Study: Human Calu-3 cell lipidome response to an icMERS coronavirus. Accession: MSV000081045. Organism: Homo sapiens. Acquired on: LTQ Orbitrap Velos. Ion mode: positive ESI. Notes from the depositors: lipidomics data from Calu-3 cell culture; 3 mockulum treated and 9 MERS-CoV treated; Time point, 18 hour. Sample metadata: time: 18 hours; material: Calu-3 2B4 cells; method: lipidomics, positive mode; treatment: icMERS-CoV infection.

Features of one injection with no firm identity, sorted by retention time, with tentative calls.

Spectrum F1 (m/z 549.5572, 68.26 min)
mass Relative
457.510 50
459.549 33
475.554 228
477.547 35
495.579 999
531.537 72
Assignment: Best ion formula, uncertain: C37H73O2+. A better scan would help confirm this. Some main peaks are unassigned, so the spectrum may be mixed.

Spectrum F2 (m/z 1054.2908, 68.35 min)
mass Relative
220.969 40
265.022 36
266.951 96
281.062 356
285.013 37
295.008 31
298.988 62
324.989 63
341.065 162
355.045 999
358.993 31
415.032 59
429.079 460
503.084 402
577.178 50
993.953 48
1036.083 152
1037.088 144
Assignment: Likely siloxane background ion. A better scan would help confirm this. Confidence 0.93.

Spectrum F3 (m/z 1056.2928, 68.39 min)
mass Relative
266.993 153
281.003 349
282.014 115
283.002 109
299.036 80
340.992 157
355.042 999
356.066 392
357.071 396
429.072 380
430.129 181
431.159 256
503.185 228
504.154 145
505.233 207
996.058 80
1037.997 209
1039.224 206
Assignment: Likely siloxane background ion. A better scan would help confirm this. Confidence 0.93.

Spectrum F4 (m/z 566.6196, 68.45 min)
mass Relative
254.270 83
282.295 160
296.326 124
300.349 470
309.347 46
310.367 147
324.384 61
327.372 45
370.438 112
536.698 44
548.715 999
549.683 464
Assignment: Ion formula C38H80NO+; adduct and structure open. A better scan would help confirm this.

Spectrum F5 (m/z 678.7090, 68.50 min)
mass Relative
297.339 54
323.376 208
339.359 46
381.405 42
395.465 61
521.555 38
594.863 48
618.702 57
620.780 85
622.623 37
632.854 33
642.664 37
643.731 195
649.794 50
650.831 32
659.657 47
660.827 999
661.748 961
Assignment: Likely inorganic or metal-containing ion. Confidence 0.65.

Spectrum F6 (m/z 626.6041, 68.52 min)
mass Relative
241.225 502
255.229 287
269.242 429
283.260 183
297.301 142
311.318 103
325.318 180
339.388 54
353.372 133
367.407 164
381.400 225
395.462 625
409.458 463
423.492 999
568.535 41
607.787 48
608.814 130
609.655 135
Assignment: Best ion formula, uncertain: C39H80NO4+.

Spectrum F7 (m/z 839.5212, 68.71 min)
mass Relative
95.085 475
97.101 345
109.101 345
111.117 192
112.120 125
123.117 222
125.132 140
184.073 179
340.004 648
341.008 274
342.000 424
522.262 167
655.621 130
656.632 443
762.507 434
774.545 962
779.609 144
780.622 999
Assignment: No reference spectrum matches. No confident formula. Small ions: 125.132 C9H17+, 123.117 C9H15+, 111.117 C8H15+, 109.101 C8H13+, 97.101 C7H13+, 95.085 C7H11+.

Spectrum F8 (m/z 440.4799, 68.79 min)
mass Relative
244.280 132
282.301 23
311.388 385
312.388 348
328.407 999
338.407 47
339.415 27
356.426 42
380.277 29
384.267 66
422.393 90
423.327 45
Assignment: Ion formula C29H62NO+; adduct and structure open. A better scan would help confirm this.

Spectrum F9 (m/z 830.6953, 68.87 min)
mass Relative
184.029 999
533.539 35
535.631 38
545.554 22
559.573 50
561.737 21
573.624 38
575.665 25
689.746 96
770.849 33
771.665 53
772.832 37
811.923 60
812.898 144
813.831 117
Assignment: Best ion formula, uncertain: C48H97NO7P+. A better scan would help confirm this. Confidence 0.69.
Peaks:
  m/z 184.029 C8H9O3P+•

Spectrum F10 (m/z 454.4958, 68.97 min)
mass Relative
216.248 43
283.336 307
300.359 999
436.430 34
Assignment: Best ion formula, uncertain: C30H64NO+. Some main peaks are unassigned, so the spectrum may be mixed.

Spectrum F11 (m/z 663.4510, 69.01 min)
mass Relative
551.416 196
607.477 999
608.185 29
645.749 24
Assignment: Ion formula C42H64O4P+; adduct and structure open. A better scan would help confirm this.

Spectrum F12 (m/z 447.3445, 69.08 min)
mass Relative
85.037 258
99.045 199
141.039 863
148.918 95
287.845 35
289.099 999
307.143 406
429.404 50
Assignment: Ion formula C28H47O4+; adduct and structure open. A better scan would help confirm this. Some main peaks are unassigned, so the spectrum may be mixed.

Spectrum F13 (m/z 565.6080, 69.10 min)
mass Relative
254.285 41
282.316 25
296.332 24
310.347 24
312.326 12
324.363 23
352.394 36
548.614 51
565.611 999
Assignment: Ion formula C38H78NO+; adduct and structure open. The selected precursor is its M+1 isotope peak. Confidence 0.96.

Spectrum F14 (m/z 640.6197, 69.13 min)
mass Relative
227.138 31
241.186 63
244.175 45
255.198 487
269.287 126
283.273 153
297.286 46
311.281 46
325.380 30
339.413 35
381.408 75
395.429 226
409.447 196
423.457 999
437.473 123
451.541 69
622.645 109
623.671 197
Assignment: Best ion formula, uncertain: C40H82NO4+.

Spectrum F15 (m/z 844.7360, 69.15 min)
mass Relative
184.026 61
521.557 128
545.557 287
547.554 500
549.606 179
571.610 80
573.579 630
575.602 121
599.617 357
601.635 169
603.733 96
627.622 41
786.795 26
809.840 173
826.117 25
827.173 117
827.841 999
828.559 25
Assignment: Best ion formula, uncertain: C53H98NO6+. A better scan would help confirm this.

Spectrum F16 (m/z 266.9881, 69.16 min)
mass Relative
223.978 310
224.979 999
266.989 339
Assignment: Likely inorganic or metal-containing ion. Confidence 0.80.

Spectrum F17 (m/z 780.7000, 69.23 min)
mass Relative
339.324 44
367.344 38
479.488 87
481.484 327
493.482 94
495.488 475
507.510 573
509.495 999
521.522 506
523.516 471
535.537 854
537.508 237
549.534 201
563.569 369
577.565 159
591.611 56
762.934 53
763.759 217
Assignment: Best ion formula, uncertain: C48H94NO6+. A better scan would help confirm this.

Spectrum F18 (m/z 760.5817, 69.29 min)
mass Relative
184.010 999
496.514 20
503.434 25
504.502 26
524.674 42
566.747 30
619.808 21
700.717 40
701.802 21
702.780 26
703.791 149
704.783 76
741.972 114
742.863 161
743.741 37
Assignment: Best ion formula, uncertain: C42H83NO8P+.

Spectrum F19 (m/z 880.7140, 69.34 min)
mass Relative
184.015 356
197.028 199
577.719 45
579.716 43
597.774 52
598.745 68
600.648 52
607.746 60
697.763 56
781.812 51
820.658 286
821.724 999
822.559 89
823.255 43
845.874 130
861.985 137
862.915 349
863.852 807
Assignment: Best ion formula, uncertain: C52H99NO7P+. A better scan would help confirm this.

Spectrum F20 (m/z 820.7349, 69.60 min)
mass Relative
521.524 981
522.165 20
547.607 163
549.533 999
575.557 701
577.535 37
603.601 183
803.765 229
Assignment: Ion formula C51H98NO6+; adduct and structure open. A better scan would help confirm this.

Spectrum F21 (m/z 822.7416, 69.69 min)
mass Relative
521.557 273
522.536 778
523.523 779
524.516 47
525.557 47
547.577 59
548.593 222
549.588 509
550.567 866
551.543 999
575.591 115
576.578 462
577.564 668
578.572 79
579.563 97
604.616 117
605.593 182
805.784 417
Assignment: Best ion formula, uncertain: C51H98NO6+. The selected precursor is its M+2 isotope peak.

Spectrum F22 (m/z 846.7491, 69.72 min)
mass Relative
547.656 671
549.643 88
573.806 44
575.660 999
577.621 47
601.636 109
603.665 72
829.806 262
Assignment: Ion formula C53H100NO6+; adduct and structure open. A better scan would help confirm this.

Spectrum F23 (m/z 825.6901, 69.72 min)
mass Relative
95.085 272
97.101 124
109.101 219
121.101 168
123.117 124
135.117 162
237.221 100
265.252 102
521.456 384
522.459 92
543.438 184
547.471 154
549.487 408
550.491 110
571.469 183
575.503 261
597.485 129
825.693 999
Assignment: Ion C51H94NaO6+, likely [M+Na]+ of C51H94O6; structure open. Likely class: Glycerolipids. Confidence 0.89.
Peaks:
  m/z 825.693 C51H94NaO6+ (precursor)
  m/z 597.485 C37H66NaO4+
  m/z 575.503 C37H67O4+
  m/z 571.469 C35H64NaO4+
  m/z 549.487 C35H65O4+
  m/z 543.438 C33H60NaO4+
  m/z 521.456 C33H61O4+
  m/z 265.252 C18H33O+
  m/z 237.221 C16H29O+
  m/z 135.117 C10H15+
  m/z 123.117 C9H15+
  m/z 121.101 C9H13+
  m/z 109.101 C8H13+
  m/z 97.101 C7H13+
  m/z 95.085 C7H11+

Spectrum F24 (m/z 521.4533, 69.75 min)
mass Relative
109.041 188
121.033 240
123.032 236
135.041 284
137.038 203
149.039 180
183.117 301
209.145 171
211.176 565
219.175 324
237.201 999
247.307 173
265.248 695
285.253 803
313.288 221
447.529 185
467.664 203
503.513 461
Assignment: Ion formula C33H61O4+; adduct and structure open. A better scan would help confirm this.

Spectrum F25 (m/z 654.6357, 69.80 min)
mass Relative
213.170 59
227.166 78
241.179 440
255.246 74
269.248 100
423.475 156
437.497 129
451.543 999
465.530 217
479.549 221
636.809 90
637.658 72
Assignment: Best ion formula, uncertain: C41H84NO4+.
